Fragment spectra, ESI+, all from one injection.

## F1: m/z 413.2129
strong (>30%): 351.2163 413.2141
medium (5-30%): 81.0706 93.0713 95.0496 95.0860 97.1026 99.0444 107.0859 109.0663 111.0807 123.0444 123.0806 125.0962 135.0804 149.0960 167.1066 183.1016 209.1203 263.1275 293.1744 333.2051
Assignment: By mass alone: 123.0444 C7H7O2+, 111.0807 C7H11O+, 107.0859 C8H11+, 99.0444 C5H7O2+, 95.0860 C7H11+, 95.0496 C6H7O+, 81.0706 C6H9+. Eluted at 3.6 min.

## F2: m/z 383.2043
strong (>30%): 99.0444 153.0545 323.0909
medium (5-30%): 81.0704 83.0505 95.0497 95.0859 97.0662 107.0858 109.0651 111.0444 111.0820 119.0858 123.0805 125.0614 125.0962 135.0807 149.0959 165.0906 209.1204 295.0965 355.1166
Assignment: [M+Na]+ of C18H32O7; best candidate, uncertain: Tributyl citrate, CCCCOC(=O)CC(O)(CC(=O)OCCCC)C(=O)OCCCC. The call may need more than this one scan. Eluted at 3.6 min.
Peak formulas, by exact mass: 165.0906: C10H13O2+ | 153.0545: C8H9O3+ | 149.0959: C10H13O+ | 119.0858: C9H11+ | 111.0444: C6H7O2+ | 109.0651: C7H9O+ | 107.0858: C8H11+ | 99.0444: C5H7O2+ | 95.0859: C7H11+ | 95.0497: C6H7O+ | 81.0704: C6H9+
Possible structures for C18H32O7 [M+Na]+ (probability): Tributyl citrate, CCCCOC(=O)CC(O)(CC(=O)OCCCC)C(=O)OCCCC, p=0.52 | other, p=0.48

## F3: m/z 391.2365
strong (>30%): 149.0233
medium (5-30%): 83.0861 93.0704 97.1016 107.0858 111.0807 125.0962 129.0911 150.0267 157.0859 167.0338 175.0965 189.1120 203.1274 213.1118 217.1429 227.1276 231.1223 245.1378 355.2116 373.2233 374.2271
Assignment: Tentative formulas, best first: C17H35N4O4S+ (score 0.09, explains 87%). By mass alone: 129.0911 C7H13O2+, 111.0807 C7H11O+, 107.0858 C8H11+, 97.1016 C7H13+, 93.0704 C7H9+, 83.0861 C6H11+. Eluted at 3.6 min.

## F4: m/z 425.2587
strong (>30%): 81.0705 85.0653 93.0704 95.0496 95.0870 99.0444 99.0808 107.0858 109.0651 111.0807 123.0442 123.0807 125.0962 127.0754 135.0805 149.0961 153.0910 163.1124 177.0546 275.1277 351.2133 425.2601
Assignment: By mass alone: 163.1124 C11H15O+, 127.0754 C7H11O2+, 123.0442 C7H7O2+, 111.0807 C7H11O+, 109.0651 C7H9O+, 107.0858 C8H11+, 99.0808 C6H11O+, 99.0444 C5H7O2+, 95.0496 C6H7O+, 93.0704 C7H9+, 85.0653 C5H9O+, 81.0705 C6H9+. Eluted at 3.5 min.

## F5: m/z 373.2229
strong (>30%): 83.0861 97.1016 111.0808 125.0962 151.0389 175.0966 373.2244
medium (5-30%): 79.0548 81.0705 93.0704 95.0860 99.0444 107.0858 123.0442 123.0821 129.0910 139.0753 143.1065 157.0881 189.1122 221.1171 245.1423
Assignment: Ion formula probably C19H33O7+. A better scan would help confirm this. Eluted at 3.6 min.
Peak formulas, by exact mass: 373.2244: C19H33O7+ precursor | 189.1122: C9H17O4+ | 175.0966: C8H15O4+ | 151.0389: C8H7O3+ | 143.1065: C8H15O2+ | 139.0753: C8H11O2+ | 129.0910: C7H13O2+ | 123.0442: C7H7O2+ | 111.0808: C7H11O+ | 107.0858: C8H11+ | 99.0444: C5H7O2+ | 97.1016: C7H13+ | 95.0860: C7H11+ | 93.0704: C7H9+ | 83.0861: C6H11+ | 81.0705: C6H9+ | 79.0548: C6H7+

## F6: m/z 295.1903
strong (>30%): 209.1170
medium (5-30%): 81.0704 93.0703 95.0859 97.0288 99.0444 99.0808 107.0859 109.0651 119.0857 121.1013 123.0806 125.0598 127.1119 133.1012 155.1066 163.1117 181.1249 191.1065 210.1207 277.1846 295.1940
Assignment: C17H27O4+; most likely C17H26O4 as [M+H]+. No structure assigned. Eluted at 3.5 min.
Peak formulas, by exact mass: 295.1940: C17H27O4+ precursor | 209.1170: C12H17O3+ (C5H10O lost) | 191.1065: C12H15O2+ | 163.1117: C11H15O+ | 155.1066: C9H15O2+ | 133.1012: C10H13+ | 127.1119: C8H15O+ | 125.0598: C7H9O2+ | 119.0857: C9H11+ | 109.0651: C7H9O+ | 107.0859: C8H11+ | 99.0808: C6H11O+ | 99.0444: C5H7O2+ | 97.0288: C5H5O2+ | 95.0859: C7H11+ | 93.0703: C7H9+ | 81.0704: C6H9+

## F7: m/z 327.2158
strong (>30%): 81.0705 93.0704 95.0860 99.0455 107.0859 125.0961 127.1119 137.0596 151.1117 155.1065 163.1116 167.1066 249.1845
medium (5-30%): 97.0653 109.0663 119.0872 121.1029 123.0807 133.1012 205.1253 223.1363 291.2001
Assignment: C18H31O5+; most likely C18H30O5 as [M+H]+. No structure assigned. Eluted at 3.6 min.
Peak formulas, by exact mass: 249.1845: C16H25O2+ (C2H6O3 lost) | 167.1066: C10H15O2+ | 163.1116: C11H15O+ | 155.1065: C9H15O2+ | 151.1117: C10H15O+ | 137.0596: C8H9O2+ | 133.1012: C10H13+ | 127.1119: C8H15O+ | 107.0859: C8H11+ | 97.0653: C6H9O+ | 95.0860: C7H11+ | 93.0704: C7H9+ | 81.0705: C6H9+

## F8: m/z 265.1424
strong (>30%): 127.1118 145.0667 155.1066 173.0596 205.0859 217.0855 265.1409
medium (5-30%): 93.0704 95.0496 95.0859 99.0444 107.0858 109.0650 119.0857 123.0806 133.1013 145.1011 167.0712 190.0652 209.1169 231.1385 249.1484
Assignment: Tentative formulas, best first: C15H21O4+ (score 0.78, explains 83%). Assuming C15H21O4+: assigned ions: 217.0855 C13H13O3+, 209.1169 C12H17O3+, 205.0859 C12H13O3+, 167.0712 C9H11O3+, 155.1066 C9H15O2+, 145.1011 C11H13+, 133.1013 C10H13+, 127.1118 C8H15O+, 119.0857 C9H11+, 109.0650 C7H9O+, 107.0858 C8H11+, 99.0444 C5H7O2+, 95.0859 C7H11+, 95.0496 C6H7O+, 93.0704 C7H9+. Precursor loses C5H8O4 to 133.1013, C6H10O4 to 119.0857. Eluted at 3.6 min.

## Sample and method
Species named by the depositors: Bike
Acquired on: Q Exactive
Study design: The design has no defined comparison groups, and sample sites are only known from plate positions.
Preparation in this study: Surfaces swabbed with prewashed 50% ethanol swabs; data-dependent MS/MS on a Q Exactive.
Setting: bike and helmet surfaces
Extract: 50% ethanol swab
Material: swab of bike, helmet or lock surface
Dataset: Wide MS Course Human Habitat Group 1
